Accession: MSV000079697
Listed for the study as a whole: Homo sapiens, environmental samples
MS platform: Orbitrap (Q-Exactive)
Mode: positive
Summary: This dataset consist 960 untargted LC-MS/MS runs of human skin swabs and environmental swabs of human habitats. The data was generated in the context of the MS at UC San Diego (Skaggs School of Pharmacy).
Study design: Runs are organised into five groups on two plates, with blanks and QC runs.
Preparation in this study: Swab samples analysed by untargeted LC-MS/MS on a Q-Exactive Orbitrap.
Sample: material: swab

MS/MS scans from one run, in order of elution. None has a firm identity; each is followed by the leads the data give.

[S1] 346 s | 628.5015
81.070 / 6.0 = C6H9+, 83.086 / 6.5 = C6H11+, 85.102 / 18.0 = C6H13+, 87.045 / 5.9 = C4H7O2+, 89.060 / 100.0 = C4H9O2+, 90.064 / 4.8, 93.070 / 4.5 = C7H9+, 95.086 / 6.3 = C7H11+, 97.102 / 5.6 = C7H13+, 107.086 / 5.5 = C8H11+, 109.101 / 5.5 = C8H13+, 111.081 / 4.9 = C7H11O+, 117.091 / 7.7 = C6H13O2+, 133.086 / 61.0, 177.112 / 19.6 = C8H17O4+, 285.279 / 6.3 = C18H37O2+, 415.254 / 5.0 = C18H39O10+, 611.477 / 6.6
ID: C32H70NO10+; most likely C32H66O10 as [M+NH4]+. No structure assigned. This scan alone may not settle the call.
Structure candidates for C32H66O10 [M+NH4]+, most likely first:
  30% CCCCCCCCCCCCCCOCCOCCOCCOCCOCCOCCOCCOCCOCCO
  70% something else

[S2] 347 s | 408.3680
81.070 / 2.6, 83.086 / 3.3, 85.102 / 16.6 = C6H13+, 89.060 / 100.0, 90.063 / 5.2, 95.086 / 2.0, 97.102 / 3.7, 107.071 / 7.5 = C4H11O3+, 133.086 / 43.8, 134.089 / 3.7, 151.096 / 7.7 = C6H15O4+, 156.138 / 2.8, 177.112 / 10.3, 195.123 / 46.1 = C8H19O5+, 196.126 / 4.8, 285.279 / 2.5, 391.341 / 32.7 = C22H47O5+ loss of NH3, 392.345 / 10.4
ID: Tentatively 2-[2-[2-(2-tetradecoxyethoxy)ethoxy]ethoxy]ethanol, CCCCCCCCCCCCCCOCCOCCOCCOCCO or a related isomer (C22H46O5, [M+NH4]+). Likely class: Organooxygen compounds.
Structure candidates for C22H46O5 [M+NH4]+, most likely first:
  69% 2-[2-[2-(2-tetradecoxyethoxy)ethoxy]ethoxy]ethanol, CCCCCCCCCCCCCCOCCOCCOCCOCCO
  31% something else

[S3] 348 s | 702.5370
81.070 / 21.8 = C6H9+, 83.086 / 14.2 = C6H11+, 85.102 / 24.0 = C6H13+, 87.045 / 14.3 = C4H7O2+, 89.060 / 100.0 = C4H9O2+, 93.070 / 13.2 = C7H9+, 95.086 / 23.5 = C7H11+, 97.102 / 21.2 = C7H13+, 107.086 / 16.4 = C8H11+, 109.102 / 17.1 = C8H13+, 117.091 / 12.6 = C6H13O2+, 123.082 / 13.1, 125.096 / 24.0, 133.086 / 60.5, 149.096 / 12.6, 177.112 / 20.5 = C8H17O4+, 189.115 / 15.6 = C12H15NO+•, 227.131 / 25.3 = C15H17NO+•
ID: Tentative composition C35H76NO12+. This scan alone may not settle the call.

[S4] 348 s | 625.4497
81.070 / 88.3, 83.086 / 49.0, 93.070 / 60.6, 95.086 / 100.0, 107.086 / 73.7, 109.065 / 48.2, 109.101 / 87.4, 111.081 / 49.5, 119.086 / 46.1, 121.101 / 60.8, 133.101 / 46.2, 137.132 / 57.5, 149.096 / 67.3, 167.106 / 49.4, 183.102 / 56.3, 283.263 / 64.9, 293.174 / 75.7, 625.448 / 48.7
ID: Fragments with one fitting formula: 137.132 C10H17+, 119.086 C9H11+, 111.081 C7H11O+, 109.101 C8H13+, 109.065 C7H9O+, 107.086 C8H11+, 95.086 C7H11+, 93.070 C7H9+, 83.086 C6H11+, 81.070 C6H9+. Candidate ion formulas, none certain: C36H65O6S+ (score 0.08, explains 100%). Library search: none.

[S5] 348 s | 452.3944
81.070 / 3.6, 83.086 / 3.8, 85.102 / 18.1 = C6H13+, 89.060 / 100.0, 90.063 / 4.6, 95.086 / 4.0 = C7H11+, 97.102 / 4.9 = C7H13+, 133.086 / 57.9, 134.089 / 4.5, 151.096 / 4.7 = C6H15O4+, 177.112 / 11.8, 195.123 / 3.9, 239.149 / 23.6 = C10H23O6+, 240.152 / 3.5, 285.278 / 4.1, 435.368 / 24.6 = C24H51O6+ loss of NH3, 436.372 / 8.8, 447.346 / 3.4
ID: Tentatively CCCCCCCCCCCCCCOCCOCCOCCOCCOCCO or a related isomer (C24H50O6, [M+NH4]+). Likely class: Organooxygen compounds.
Structure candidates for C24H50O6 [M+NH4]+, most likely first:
  54% CCCCCCCCCCCCCCOCCOCCOCCOCCOCCO
  46% something else

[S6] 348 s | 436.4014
81.070 / 12.3 = C6H9+, 83.086 / 7.8 = C6H11+, 85.102 / 24.4 = C6H13+, 87.045 / 13.2 = C4H7O2+, 89.060 / 100.0, 93.070 / 8.8 = C7H9+, 95.086 / 13.1 = C7H11+, 109.101 / 10.5 = C8H13+, 111.081 / 8.7 = C7H11O+, 133.086 / 69.8, 177.112 / 13.0, 195.123 / 16.6 = C8H19O5+, 239.149 / 40.5, 375.325 / 23.2, 385.310 / 24.4, 391.341 / 20.1 = C22H47O5+ loss of C2H7N, 403.320 / 17.2, 421.353 / 30.3
ID: Tentative composition C24H54NO5+. This scan alone may not settle the call.
Structure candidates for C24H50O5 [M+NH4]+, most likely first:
  27% 2-[2-[2-(2-hexadecoxyethoxy)ethoxy]ethoxy]ethanol, CCCCCCCCCCCCCCCCOCCOCCOCCOCCO
  73% something else

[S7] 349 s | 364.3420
81.070 / 3.1, 83.086 / 2.8, 85.102 / 18.2 = C6H13+, 89.060 / 100.0, 90.063 / 5.0, 95.086 / 4.3 = C7H11+, 97.102 / 3.9, 107.071 / 6.6 = C4H11O3+, 109.101 / 3.0, 111.117 / 2.7, 123.117 / 2.2, 133.086 / 30.0, 151.096 / 75.6 = C6H15O4+, 152.100 / 5.9, 347.316 / 18.8 = C20H43O4+ loss of NH3, 348.319 / 5.1
ID: Tentatively 2-[2-(2-tetradecoxyethoxy)ethoxy]ethanol, CCCCCCCCCCCCCCOCCOCCOCCO or a related isomer (C20H42O4, [M+NH4]+). Likely class: Organooxygen compounds.
Structure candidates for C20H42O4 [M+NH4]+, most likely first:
  61% 2-[2-(2-tetradecoxyethoxy)ethoxy]ethanol, CCCCCCCCCCCCCCOCCOCCOCCO
  39% something else

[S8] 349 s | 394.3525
81.070 / 35.0 = C6H9+, 83.086 / 14.7 = C6H11+, 85.102 / 31.5 = C6H13+, 89.060 / 100.0, 95.086 / 29.7 = C7H11+, 97.102 / 13.2 = C7H13+, 107.086 / 12.9 = C8H11+, 109.101 / 22.5 = C8H13+, 121.101 / 12.3, 123.117 / 12.0 = C9H15+, 133.086 / 56.3, 133.101 / 17.9, 145.101 / 27.4 = C11H13+, 147.117 / 17.2 = C11H15+, 159.117 / 25.7 = C12H15+, 195.123 / 79.3 = C8H19O5+, 229.158 / 12.2, 377.325 / 40.4 = C21H45O5+ loss of NH3
ID: Tentative composition C21H48NO5+.
Structure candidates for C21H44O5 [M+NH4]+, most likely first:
  29% 2-[2-[2-(2-tridecoxyethoxy)ethoxy]ethoxy]ethanol, CCCCCCCCCCCCCOCCOCCOCCOCCO
  3% 2-[2-[2-[2-(11-methyldodecoxy)ethoxy]ethoxy]ethoxy]ethanol, CC(C)CCCCCCCCCCOCCOCCOCCOCCO
  68% something else

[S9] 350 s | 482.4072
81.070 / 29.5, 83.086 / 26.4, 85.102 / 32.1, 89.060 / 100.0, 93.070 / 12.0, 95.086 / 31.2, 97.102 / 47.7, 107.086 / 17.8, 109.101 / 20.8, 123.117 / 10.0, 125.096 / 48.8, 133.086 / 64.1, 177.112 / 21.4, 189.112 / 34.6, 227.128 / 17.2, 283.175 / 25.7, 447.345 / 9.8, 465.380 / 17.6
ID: Fragments with one fitting formula: 123.117 C9H15+, 109.101 C8H13+, 107.086 C8H11+, 97.102 C7H13+, 95.086 C7H11+, 93.070 C7H9+, 89.060 C4H9O2+, 85.102 C6H13+, 83.086 C6H11+, 81.070 C6H9+. Formula: undetermined. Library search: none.

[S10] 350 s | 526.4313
81.070 / 19.5 = C6H9+, 83.086 / 12.5 = C6H11+, 85.102 / 26.1 = C6H13+, 89.060 / 100.0, 93.070 / 13.6 = C7H9+, 95.050 / 17.2 = C6H7O+, 95.086 / 17.6 = C7H11+, 97.102 / 10.7 = C7H13+, 99.044 / 13.9 = C5H7O2+, 107.086 / 12.0 = C8H11+, 109.101 / 14.0 = C8H13+, 111.081 / 9.8 = C7H11O+, 121.101 / 11.6, 133.086 / 69.0, 149.096 / 10.0, 177.114 / 22.6, 327.201 / 17.6 = C14H31O8+, 509.405 / 15.3 = C27H57O8+ loss of NH3
ID: Composition C27H60NO8+; not identified further. Likely class: Organooxygen compounds. This scan alone may not settle the call.

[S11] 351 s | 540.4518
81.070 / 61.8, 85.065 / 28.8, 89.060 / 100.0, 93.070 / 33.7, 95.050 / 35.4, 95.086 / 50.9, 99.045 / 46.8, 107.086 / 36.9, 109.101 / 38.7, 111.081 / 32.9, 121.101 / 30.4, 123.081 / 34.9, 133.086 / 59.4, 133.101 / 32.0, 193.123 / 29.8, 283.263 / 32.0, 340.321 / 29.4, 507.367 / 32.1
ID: Fragments with one fitting formula: 111.081 C7H11O+, 109.101 C8H13+, 107.086 C8H11+, 99.045 C5H7O2+, 95.086 C7H11+, 95.050 C6H7O+, 93.070 C7H9+, 89.060 C4H9O2+, 85.065 C5H9O+, 81.070 C6H9+. Formula: undetermined. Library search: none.

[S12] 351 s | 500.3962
81.070 / 62.9 = C6H9+, 83.086 / 29.4 = C6H11+, 93.070 / 20.7 = C7H9+, 95.050 / 23.1 = C6H7O+, 95.086 / 44.7 = C7H11+, 97.102 / 62.3 = C7H13+, 99.044 / 34.3 = C5H7O2+, 107.086 / 27.8 = C8H11+, 109.101 / 33.8 = C8H13+, 125.096 / 61.7, 189.112 / 53.5 = C9H17O4+, 191.106 / 53.8 = C12H15O2+, 209.117 / 59.1 = C12H17O3+, 227.127 / 100.0 = C12H19O4+, 245.138 / 57.4 = C12H21O5+, 313.273 / 69.4 = C19H37O3+, 325.273 / 22.8 = C20H37O3+, 483.368 / 56.4 = C28H51O6+ loss of NH3
ID: Tentative composition C28H54NO6+. This scan alone may not settle the call.

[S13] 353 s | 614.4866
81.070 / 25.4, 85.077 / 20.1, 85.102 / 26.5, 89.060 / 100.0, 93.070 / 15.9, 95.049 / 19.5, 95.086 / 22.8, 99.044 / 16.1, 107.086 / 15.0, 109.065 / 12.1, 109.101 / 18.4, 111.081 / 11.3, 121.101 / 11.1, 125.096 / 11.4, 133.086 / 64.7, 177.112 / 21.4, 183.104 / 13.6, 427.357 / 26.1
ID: Fragments with one fitting formula: 111.081 C7H11O+, 109.101 C8H13+, 109.065 C7H9O+, 107.086 C8H11+, 99.044 C5H7O2+, 95.086 C7H11+, 95.049 C6H7O+, 93.070 C7H9+, 89.060 C4H9O2+, 85.102 C6H13+, 85.077 C4H9N2+, 81.070 C6H9+. Formula: undetermined. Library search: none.

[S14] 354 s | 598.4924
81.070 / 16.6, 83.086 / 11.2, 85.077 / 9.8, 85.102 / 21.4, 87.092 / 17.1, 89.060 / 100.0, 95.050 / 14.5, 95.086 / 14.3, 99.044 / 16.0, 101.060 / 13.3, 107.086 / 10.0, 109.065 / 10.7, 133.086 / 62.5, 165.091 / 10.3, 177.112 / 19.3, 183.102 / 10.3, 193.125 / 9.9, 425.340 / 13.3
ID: Fragments with one fitting formula: 109.065 C7H9O+, 107.086 C8H11+, 101.060 C5H9O2+, 99.044 C5H7O2+, 95.086 C7H11+, 95.050 C6H7O+, 89.060 C4H9O2+, 87.092 C4H11N2+, 85.102 C6H13+, 85.077 C4H9N2+, 83.086 C6H11+, 81.070 C6H9+. Formula: undetermined. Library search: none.

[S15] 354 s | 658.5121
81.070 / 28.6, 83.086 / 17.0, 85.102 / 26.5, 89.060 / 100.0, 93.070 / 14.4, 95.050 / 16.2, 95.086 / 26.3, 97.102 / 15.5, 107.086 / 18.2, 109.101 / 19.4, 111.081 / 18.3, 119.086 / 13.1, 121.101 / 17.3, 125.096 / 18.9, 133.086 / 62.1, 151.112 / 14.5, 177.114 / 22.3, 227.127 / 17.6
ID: Fragments with one fitting formula: 151.112 C10H15O+, 119.086 C9H11+, 111.081 C7H11O+, 109.101 C8H13+, 107.086 C8H11+, 97.102 C7H13+, 95.086 C7H11+, 95.050 C6H7O+, 93.070 C7H9+, 89.060 C4H9O2+, 85.102 C6H13+, 83.086 C6H11+, 81.070 C6H9+. Formula: undetermined. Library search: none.

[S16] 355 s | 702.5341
81.070 / 23.9 = C6H9+, 83.086 / 16.4 = C6H11+, 85.077 / 20.6, 85.102 / 31.5 = C6H13+, 87.045 / 17.2 = C4H7O2+, 89.060 / 100.0 = C4H9O2+, 93.070 / 20.4 = C7H9+, 95.051 / 20.6, 95.086 / 35.4 = C7H11+, 97.102 / 18.5 = C7H13+, 107.086 / 23.6 = C8H11+, 109.065 / 21.0 = C7H9O+, 109.102 / 26.3 = C8H13+, 111.081 / 19.9 = C7H11O+, 125.096 / 21.2, 133.086 / 66.3, 149.096 / 19.4, 177.114 / 23.2 = C11H15NO+•
ID: Tentative composition C35H76NO12+. This scan alone may not settle the call.

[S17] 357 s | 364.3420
81.070 / 8.1 = C6H9+, 83.086 / 5.6 = C6H11+, 85.102 / 19.9 = C6H13+, 89.060 / 100.0, 95.086 / 8.1 = C7H11+, 97.102 / 4.4 = C7H13+, 107.071 / 6.5 = C4H11O3+, 107.086 / 4.9 = C8H11+, 109.101 / 17.9 = C8H13+, 121.103 / 4.5, 123.117 / 5.2 = C9H15+, 133.086 / 33.1, 135.117 / 5.3 = C10H15+, 151.096 / 78.0 = C6H15O4+, 152.100 / 7.4, 315.303 / 4.3, 347.315 / 25.1 = C20H43O4+ loss of NH3, 348.319 / 6.5
ID: Tentatively 2-[2-(2-tetradecoxyethoxy)ethoxy]ethanol, CCCCCCCCCCCCCCOCCOCCOCCO or a related isomer (C20H42O4, [M+NH4]+). Likely class: Organooxygen compounds.
Structure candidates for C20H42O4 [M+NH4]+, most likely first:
  59% 2-[2-(2-tetradecoxyethoxy)ethoxy]ethanol, CCCCCCCCCCCCCCOCCOCCOCCO
  41% something else

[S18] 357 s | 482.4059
81.070 / 36.6 = C6H9+, 85.102 / 31.4 = C6H13+, 89.060 / 100.0, 95.086 / 16.7 = C7H11+, 97.102 / 12.9 = C7H13+, 99.044 / 39.4 = C5H7O2+, 101.060 / 12.6 = C5H9O2+, 109.102 / 12.3 = C8H13+, 133.086 / 67.2, 149.096 / 13.7, 163.114 / 12.1, 167.106 / 30.9 = C10H15O2+, 175.111 / 16.9 = C12H15O+, 177.112 / 22.2, 193.122 / 21.8 = C12H17O2+, 209.117 / 46.9 = C12H17O3+, 283.175 / 34.2 = C12H27O7+, 465.379 / 25.5 = C25H53O7+ loss of NH3
ID: C25H56NO7+; most likely C25H52O7 as [M+NH4]+. No structure assigned. Likely class: Organooxygen compounds. This scan alone may not settle the call.
Structure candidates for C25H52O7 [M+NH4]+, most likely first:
  29% CCCCCCCCCCCCCOCCOCCOCCOCCOCCOCCO
  7% CC(C)CCCCCCCCCCOCCOCCOCCOCCOCCOCCO
  64% something else

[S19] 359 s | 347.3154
81.071 / 3.3, 83.087 / 3.3, 85.102 / 17.1 = C6H13+, 89.060 / 100.0, 90.064 / 5.7, 95.087 / 3.6, 107.071 / 6.6 = C4H11O3+, 133.086 / 17.9, 151.096 / 34.7 = C6H15O4+, 152.102 / 3.4
ID: [M+H]+ of C20H42O4; probably 2-[2-(2-tetradecoxyethoxy)ethoxy]ethanol, CCCCCCCCCCCCCCOCCOCCOCCO or a near isomer. Likely class: Organooxygen compounds.
Structure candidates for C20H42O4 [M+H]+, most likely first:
  72% 2-[2-(2-tetradecoxyethoxy)ethoxy]ethanol, CCCCCCCCCCCCCCOCCOCCOCCO
  28% something else

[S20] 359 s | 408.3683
81.071 / 10.0 = C6H9+, 83.086 / 6.8 = C6H11+, 85.102 / 18.3 = C6H13+, 89.060 / 100.0, 93.070 / 8.8 = C7H9+, 95.086 / 9.0 = C7H11+, 97.102 / 6.4 = C7H13+, 107.071 / 7.7 = C4H11O3+, 109.101 / 7.8 = C8H13+, 111.081 / 12.2 = C7H11O+, 133.086 / 41.8, 153.091 / 20.8, 177.115 / 9.2, 195.123 / 37.6 = C8H19O5+, 257.044 / 15.3, 391.341 / 41.1 = C22H47O5+ loss of NH3, 392.345 / 12.5, 408.364 / 9.2 = precursor
ID: Tentatively 2-[2-[2-(2-tetradecoxyethoxy)ethoxy]ethoxy]ethanol, CCCCCCCCCCCCCCOCCOCCOCCOCCO or a related isomer (C22H46O5, [M+NH4]+). Likely class: Organooxygen compounds.
Structure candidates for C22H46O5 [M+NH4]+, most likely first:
  67% 2-[2-[2-(2-tetradecoxyethoxy)ethoxy]ethoxy]ethanol, CCCCCCCCCCCCCCOCCOCCOCCOCCO
  33% something else

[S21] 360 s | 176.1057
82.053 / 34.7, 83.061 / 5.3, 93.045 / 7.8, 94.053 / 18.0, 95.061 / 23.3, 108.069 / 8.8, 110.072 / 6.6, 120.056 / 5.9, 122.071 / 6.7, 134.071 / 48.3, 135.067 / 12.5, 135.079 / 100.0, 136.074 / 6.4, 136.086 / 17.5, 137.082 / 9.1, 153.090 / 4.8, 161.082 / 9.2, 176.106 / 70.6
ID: Fragments with one fitting formula: 137.082 C6H9N4+, 134.071 C7H8N3+, 122.071 C6H8N3+, 120.056 C6H6N3+, 110.072 C5H8N3+. Formula: undetermined. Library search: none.

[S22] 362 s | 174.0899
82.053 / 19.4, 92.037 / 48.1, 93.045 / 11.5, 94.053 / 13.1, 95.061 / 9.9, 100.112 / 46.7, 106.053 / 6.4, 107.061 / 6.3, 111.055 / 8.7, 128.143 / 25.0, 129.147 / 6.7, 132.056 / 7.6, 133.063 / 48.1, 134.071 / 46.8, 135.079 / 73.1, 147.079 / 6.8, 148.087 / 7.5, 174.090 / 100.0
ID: Fragments with one fitting formula: 134.071 C7H8N3+, 132.056 C7H6N3+, 107.061 C6H7N2+, 95.061 C5H7N2+. Formula: undetermined. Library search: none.

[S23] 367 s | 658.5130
81.070 / 18.4 = C6H9+, 85.076 / 17.9, 85.102 / 28.8 = C6H13+, 89.060 / 100.0 = C4H9O2+, 93.070 / 15.5 = C7H9+, 95.086 / 21.4 = C7H11+, 97.102 / 11.8, 107.086 / 14.3 = C8H11+, 109.066 / 12.9, 109.101 / 13.2 = C8H13+, 121.101 / 12.5, 125.098 / 14.8, 133.086 / 76.6, 149.098 / 15.1, 167.109 / 13.4, 177.114 / 21.8 = C11H15NO+•, 313.277 / 11.2 = C22H35N+•, 579.435 / 14.1
ID: Tentative composition C33H72NO11+.

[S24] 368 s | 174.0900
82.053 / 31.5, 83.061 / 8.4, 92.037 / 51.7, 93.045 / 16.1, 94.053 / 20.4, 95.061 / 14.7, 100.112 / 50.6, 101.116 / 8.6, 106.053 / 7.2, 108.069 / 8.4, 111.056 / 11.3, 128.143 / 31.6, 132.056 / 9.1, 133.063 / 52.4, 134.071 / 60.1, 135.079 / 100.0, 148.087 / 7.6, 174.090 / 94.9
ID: Fragments with one fitting formula: 134.071 C7H8N3+, 132.056 C7H6N3+, 95.061 C5H7N2+. Formula: undetermined. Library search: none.

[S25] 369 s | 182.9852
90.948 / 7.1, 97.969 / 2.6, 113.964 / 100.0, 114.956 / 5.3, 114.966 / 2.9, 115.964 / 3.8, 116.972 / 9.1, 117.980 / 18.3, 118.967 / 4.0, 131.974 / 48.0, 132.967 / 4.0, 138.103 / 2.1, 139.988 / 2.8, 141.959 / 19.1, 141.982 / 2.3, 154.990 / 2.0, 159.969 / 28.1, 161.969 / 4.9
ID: Reads as inorganic or metal-containing ion.
